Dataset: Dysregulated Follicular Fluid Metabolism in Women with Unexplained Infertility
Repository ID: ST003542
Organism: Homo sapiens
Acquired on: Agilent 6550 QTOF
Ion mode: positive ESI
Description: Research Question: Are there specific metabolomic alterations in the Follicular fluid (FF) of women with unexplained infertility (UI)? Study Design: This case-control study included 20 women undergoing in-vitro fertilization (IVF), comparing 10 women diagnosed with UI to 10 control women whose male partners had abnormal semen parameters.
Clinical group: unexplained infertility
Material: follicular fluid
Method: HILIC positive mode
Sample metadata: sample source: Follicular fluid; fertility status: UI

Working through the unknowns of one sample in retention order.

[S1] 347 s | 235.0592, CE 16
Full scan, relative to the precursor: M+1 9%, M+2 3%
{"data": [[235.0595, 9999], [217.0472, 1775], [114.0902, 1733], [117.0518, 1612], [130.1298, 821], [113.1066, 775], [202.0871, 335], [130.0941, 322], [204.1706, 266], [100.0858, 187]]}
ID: Losses from the precursor: H2O to 217.0472. Low-mass fragments fit 100.0858 C4H10N3+. No confident formula. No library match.

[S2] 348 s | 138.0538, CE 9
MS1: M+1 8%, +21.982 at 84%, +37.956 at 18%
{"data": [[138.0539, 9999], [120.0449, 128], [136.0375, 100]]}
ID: Composition C7H8NO2+; not identified further. A better scan would help confirm this.

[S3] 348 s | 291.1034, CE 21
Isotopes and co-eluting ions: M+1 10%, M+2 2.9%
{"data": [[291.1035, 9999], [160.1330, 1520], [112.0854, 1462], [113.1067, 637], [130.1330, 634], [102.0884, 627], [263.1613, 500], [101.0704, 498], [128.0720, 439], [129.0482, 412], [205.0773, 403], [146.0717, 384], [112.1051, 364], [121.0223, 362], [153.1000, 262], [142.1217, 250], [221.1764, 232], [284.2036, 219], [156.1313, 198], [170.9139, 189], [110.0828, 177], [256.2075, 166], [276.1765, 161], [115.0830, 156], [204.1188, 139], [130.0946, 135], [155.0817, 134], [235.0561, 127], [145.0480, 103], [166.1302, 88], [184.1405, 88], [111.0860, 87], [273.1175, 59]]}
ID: Low-mass fragments fit 112.0854 C5H10N3+. No confident formula. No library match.

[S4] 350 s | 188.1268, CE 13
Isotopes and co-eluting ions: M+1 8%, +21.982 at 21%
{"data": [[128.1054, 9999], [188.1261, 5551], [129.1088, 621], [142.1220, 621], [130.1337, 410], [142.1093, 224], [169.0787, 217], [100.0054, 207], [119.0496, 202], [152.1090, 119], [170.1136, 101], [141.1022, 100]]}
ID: C9H18NO3+; most likely C9H17NO3 as [M+H]+. No structure assigned. A better scan would help confirm this. Estimated probability 0.78.
Peak formulas, by exact mass: 128.1054 C7H14NO+ loss of C2H4O2; 142.1220 C8H16NO+ loss of CH2O2; 188.1261 precursor

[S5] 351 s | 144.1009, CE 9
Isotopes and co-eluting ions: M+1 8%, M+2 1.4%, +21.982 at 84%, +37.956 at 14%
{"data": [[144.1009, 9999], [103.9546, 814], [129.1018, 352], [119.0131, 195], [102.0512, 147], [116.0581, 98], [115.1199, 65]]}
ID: Best ion formula, uncertain: C7H14NO2+.

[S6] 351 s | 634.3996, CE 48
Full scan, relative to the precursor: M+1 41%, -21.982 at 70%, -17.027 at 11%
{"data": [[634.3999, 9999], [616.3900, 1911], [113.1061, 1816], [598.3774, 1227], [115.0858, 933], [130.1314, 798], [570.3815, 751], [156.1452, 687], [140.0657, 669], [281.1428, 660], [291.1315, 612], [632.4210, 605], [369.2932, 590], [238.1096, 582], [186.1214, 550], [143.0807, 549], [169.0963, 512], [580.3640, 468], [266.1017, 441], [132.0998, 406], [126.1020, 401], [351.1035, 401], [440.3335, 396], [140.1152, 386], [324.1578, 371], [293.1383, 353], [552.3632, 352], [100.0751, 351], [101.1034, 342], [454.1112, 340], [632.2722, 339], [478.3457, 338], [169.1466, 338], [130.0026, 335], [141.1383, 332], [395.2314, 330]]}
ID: Losses from the precursor: 2 H2O to 598.3774, CH2O2 + H2O to 570.3815. Low-mass fragments fit 115.0858 C5H11N2O+, 113.1061 C6H13N2+, 100.0751 C5H10NO+. No confident formula. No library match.

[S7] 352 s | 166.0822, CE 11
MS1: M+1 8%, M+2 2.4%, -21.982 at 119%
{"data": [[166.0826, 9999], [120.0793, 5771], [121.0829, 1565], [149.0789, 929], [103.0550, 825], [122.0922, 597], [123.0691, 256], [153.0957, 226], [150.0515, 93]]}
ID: Losses from the precursor: CO2 to 122.0922. No confident formula. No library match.

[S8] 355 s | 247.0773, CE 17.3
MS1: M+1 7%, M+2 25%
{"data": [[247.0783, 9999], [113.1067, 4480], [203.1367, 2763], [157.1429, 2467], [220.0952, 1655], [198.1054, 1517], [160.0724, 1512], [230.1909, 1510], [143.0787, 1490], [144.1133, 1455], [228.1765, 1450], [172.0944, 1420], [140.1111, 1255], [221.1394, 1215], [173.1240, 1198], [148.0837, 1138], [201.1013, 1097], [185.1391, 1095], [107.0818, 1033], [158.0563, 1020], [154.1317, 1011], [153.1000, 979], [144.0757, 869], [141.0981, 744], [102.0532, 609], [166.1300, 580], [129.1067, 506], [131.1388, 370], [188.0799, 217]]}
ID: Low-mass fragments fit 144.0757 C5H10N3O2+. No confident formula. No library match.
